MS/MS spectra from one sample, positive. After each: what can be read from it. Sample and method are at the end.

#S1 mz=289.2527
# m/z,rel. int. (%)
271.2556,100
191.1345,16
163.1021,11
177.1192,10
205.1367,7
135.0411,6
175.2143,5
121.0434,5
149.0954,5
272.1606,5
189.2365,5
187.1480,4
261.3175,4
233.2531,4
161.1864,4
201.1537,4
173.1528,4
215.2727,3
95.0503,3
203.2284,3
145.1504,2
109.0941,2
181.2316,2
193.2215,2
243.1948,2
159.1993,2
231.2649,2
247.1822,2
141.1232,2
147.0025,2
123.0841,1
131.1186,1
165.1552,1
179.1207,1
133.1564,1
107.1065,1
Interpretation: Composition C20H33O+; not identified further. A better scan would help confirm this. Much of the strong signal is not assigned to this ion. Retention time: 1394 s.

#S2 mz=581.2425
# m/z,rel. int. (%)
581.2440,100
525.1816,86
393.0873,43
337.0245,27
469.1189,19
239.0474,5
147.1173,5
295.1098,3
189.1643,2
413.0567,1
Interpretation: Formula candidates: C29H43O8P2+ (100% of fragment height). Losses from the precursor: C4H8 to 525.1816. Low-mass fragments fit 147.1173 C11H15+. Retention time: 1398 s.

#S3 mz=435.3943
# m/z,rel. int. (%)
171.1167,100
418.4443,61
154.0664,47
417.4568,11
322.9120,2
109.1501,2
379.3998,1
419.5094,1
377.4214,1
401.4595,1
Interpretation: Composition C27H51N2O2+; not identified further. A better scan would help confirm this. Retention time: 1404 s.

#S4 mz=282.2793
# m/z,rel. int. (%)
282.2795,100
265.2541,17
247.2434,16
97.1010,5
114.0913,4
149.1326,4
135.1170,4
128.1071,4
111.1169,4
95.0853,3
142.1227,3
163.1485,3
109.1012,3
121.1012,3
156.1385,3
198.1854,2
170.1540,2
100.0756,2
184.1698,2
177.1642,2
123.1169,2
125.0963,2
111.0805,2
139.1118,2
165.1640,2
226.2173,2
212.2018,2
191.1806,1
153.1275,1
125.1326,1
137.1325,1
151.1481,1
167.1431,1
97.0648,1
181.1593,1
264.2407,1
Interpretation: Main product ions: 149.1326 C11H17+, 114.0913 C6H12NO+, 97.1010 C7H13+. Composition C18H36NO+; not identified further. Likely class: Fatty Acyls. Retention time: 1404 s.

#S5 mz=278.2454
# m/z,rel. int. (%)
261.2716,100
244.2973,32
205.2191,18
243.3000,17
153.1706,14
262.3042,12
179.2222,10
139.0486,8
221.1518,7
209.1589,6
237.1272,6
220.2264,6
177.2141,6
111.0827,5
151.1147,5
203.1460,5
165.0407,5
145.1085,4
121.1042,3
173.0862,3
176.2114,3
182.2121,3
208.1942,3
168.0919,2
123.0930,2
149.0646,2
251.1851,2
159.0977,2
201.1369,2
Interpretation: Ion formula probably C16H33NNaO+. This ion alone may not settle the call. Retention time: 1407 s.

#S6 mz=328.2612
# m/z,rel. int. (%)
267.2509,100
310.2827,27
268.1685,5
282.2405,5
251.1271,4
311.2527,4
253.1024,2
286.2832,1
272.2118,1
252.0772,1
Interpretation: Composition C20H35NNaO+; not identified further. This ion alone may not settle the call. Retention time: 1410 s.

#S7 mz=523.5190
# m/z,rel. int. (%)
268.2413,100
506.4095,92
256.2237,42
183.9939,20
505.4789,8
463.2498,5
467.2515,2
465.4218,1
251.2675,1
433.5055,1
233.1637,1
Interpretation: Ion formula probably C33H67N2O2+. A better scan would help confirm this. Much of the strong signal is not assigned to this ion. Retention time: 1411 s.

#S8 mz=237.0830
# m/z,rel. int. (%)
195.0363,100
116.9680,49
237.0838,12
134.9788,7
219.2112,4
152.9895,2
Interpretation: Reads as calcium adduct ion (CaC8H21O3S+). Retention time: 1413 s.

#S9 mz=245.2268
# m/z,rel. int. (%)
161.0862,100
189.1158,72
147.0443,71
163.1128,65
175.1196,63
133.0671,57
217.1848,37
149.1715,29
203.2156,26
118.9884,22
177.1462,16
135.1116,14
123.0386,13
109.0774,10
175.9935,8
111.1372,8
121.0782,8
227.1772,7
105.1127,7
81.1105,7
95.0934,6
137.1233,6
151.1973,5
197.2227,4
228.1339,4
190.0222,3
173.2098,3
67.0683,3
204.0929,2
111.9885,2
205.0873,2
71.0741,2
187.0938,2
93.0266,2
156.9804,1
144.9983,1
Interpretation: Composition C18H29+; not identified further. A better scan would help confirm this. Much of the strong signal is not assigned to this ion. Retention time: 1415 s.

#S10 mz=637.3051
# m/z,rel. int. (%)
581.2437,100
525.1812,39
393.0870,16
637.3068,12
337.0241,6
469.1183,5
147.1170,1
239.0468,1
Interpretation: Formula candidates: C29H49O15+ (96% of fragment height); C33H51O8P2+ (100% of fragment height). The first would be C29H48O15 as [M+H]+. Losses from the precursor: C4H8 to 581.2437. Retention time: 1419 s.

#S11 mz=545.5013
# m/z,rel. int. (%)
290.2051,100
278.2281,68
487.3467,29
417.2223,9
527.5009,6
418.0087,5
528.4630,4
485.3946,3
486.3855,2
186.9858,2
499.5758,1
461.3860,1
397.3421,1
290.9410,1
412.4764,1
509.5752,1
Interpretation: Ion formula probably C33H66N2NaO2+. This ion alone may not settle the call. Retention time: 1428 s.

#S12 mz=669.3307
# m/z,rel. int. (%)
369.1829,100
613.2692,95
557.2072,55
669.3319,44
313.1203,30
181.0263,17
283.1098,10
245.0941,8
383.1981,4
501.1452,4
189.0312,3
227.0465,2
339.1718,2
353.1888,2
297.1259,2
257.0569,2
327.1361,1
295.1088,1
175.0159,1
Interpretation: Formula candidates: C34H55O9P2+ (100% of fragment height). Losses from the precursor: C4H8 to 613.2692. Retention time: 1428 s.

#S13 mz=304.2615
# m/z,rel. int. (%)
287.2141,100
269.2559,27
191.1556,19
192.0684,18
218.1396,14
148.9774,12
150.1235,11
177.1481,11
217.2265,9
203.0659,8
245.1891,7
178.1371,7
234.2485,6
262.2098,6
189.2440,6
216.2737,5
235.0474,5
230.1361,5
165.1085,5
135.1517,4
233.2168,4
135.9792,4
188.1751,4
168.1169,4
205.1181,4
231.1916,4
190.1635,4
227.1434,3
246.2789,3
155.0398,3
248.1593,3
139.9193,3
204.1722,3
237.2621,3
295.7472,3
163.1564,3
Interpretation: Composition C18H35NNaO+; not identified further. This ion alone may not settle the call. Much of the strong signal is not assigned to this ion. Retention time: 1437 s.

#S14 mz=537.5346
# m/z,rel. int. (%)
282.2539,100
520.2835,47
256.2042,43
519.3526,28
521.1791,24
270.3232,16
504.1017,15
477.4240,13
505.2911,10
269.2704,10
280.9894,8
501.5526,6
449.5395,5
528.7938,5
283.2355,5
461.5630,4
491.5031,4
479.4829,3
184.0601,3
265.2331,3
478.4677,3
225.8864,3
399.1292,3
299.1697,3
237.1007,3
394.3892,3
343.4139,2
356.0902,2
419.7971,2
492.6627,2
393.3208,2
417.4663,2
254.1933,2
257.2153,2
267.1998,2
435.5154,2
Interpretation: Ion formula probably C34H69N2O2+. A better scan would help confirm this. Retention time: 1442 s.

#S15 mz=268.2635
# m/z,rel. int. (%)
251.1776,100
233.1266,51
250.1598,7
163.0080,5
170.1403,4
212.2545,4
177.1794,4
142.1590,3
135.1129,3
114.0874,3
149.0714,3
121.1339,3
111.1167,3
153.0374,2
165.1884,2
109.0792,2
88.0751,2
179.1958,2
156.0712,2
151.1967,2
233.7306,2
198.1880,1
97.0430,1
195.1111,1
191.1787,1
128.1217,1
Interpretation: Ion formula probably C17H34NO+. Much of the strong signal is not assigned to this ion. Retention time: 1444 s.

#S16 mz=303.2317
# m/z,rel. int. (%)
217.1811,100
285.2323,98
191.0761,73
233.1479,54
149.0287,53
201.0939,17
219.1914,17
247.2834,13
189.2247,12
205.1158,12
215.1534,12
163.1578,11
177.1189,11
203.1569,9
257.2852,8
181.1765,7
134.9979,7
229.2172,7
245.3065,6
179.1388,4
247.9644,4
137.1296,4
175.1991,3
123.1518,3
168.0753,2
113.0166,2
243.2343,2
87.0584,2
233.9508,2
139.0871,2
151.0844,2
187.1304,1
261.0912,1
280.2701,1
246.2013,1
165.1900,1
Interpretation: Ion formula probably C20H31O2+. Much of the strong signal is not assigned to this ion. Retention time: 1447 s.

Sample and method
Species: Homo sapiens
Acquired on: LTQ Orbitrap Velos
Material: Calu-3 2B4 cells
Treatment: icMERS-CoV infection
Method: lipidomics, positive mode
Time: 18 hours
Dataset: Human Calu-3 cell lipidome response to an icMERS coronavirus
